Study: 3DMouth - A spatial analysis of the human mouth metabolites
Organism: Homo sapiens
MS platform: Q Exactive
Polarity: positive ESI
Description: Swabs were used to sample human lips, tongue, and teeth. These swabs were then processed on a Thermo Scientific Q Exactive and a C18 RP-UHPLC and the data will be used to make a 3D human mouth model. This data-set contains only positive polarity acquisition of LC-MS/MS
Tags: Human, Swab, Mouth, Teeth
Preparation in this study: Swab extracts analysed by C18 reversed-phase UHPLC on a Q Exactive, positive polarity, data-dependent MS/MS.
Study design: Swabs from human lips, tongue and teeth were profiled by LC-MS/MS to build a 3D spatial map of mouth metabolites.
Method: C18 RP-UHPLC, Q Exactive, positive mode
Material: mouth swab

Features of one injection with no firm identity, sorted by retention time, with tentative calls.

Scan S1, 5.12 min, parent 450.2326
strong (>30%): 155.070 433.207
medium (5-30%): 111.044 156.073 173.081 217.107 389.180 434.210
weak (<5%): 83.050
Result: Precursor loses NH3 to 433.207. [M+NH4]+ of C20H32O10, probably 1,4,7,14,17,20-hexaoxacyclohexacosane-8,13,21,26-tetrone, O=C1CCCCC(=O)OCCOCCOC(=O)CCCCC(=O)OCCOCCO1. (p = 0.74).
Possible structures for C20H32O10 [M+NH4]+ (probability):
  0.74 1,4,7,14,17,20-hexaoxacyclohexacosane-8,13,21,26-tetrone, O=C1CCCCC(=O)OCCOCCOC(=O)CCCCC(=O)OCCOCCO1
  0.26 something else

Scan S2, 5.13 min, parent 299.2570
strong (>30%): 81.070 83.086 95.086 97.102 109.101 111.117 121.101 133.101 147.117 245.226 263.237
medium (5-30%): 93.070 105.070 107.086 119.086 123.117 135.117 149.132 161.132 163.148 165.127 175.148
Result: Precursor loses 2 H2O to 263.237, 3 H2O to 245.226. C18H35O3+; most likely C18H34O3 as [M+H]+. No structure assigned. (p = 0.80).
Possible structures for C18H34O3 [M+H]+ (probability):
  0.31 FA 18:1+1O, CCCCCCCCC1OC1CCCCCCCC(=O)O
  0.05 10-Oxooctadecanoic acid, CCCCCCCCC(=O)CCCCCCCCC(=O)O
  0.04 12-Oxooctadecanoic acid, CCCCCCC(=O)CCCCCCCCCCC(=O)O
  0.60 something else

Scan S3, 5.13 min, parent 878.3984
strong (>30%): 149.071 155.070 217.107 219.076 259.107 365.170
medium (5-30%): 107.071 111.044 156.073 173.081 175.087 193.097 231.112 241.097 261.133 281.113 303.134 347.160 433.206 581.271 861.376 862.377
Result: Precursor loses NH3 to 861.376. Ion formula probably C41H60N5O16+. (p = 0.58)

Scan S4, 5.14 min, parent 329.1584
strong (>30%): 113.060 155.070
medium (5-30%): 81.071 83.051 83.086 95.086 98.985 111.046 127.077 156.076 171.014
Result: Ion formula probably C16H25O7+. This spectrum alone may not be enough to confirm it. (p = 0.56).
Possible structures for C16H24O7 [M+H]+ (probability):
  0.20 Rhododendrin, CC(CCc1ccc(O)cc1)OC1OC(CO)C(O)C(O)C1O
  0.05 CC(O)CCc1ccc(OC2OC(CO)C(O)C(O)C2O)cc1
  0.75 something else

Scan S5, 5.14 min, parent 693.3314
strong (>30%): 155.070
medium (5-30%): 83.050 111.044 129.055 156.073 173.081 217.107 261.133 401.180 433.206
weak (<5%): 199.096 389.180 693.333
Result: C32H53O16+; most likely C32H52O16 as [M+H]+. No structure assigned. (p = 0.77)

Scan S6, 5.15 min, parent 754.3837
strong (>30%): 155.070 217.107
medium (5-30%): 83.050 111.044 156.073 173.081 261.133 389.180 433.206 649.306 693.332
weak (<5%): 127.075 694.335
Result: C34H60NO17+; most likely C34H56O17 as [M+NH4]+. No structure assigned. (p = 0.85)

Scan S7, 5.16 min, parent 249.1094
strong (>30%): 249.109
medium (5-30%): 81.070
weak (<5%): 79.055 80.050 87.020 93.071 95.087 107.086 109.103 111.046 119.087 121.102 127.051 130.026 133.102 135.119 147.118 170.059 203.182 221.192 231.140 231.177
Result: Ion formula probably C12H18NaO4+. (p = 0.59)

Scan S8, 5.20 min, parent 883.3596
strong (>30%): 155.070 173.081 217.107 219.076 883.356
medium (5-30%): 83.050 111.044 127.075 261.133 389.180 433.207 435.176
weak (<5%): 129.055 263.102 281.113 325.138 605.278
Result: By mass alone: 111.044 C6H7O2+, 83.050 C5H7O+. No confident formula. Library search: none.
